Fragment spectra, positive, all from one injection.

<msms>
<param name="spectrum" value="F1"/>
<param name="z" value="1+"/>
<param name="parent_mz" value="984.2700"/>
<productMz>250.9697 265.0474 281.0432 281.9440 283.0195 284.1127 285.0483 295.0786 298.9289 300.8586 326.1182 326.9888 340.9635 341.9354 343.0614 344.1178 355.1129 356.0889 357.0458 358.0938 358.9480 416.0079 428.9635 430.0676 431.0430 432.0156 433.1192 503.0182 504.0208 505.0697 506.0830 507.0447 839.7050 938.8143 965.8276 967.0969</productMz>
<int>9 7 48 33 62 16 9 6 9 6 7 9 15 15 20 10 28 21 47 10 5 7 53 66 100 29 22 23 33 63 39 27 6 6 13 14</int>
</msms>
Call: Reads as siloxane background ion. This scan alone may not settle the call. Estimated probability 0.92. Elutes at 1475 s.

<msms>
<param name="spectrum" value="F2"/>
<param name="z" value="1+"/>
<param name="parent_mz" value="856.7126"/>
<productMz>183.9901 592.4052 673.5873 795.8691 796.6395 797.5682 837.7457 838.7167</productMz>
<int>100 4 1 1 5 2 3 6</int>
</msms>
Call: Tentative composition C50H99NO7P+. This scan alone may not settle the call. Some main peaks are unassigned, so the spectrum may be mixed. Elutes at 1481 s.

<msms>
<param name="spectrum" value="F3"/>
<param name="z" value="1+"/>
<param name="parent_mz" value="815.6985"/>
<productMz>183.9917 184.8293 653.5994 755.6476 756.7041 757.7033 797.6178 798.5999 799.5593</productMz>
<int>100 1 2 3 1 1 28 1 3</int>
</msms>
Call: Likely the lipid SM 42:1;O2 (C47H95N2O6P, [M+H]+). This scan alone may not settle the call. Estimated probability 0.73. Elutes at 1483 s.
Annotated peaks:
183.9917 C7H5O4P+•

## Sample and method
Source: Homo sapiens
Acquired on: LTQ Velos ETD
Method: LC-MS/MS lipidomics, positive mode
Clinical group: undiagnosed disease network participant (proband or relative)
Material: blood plasma
Data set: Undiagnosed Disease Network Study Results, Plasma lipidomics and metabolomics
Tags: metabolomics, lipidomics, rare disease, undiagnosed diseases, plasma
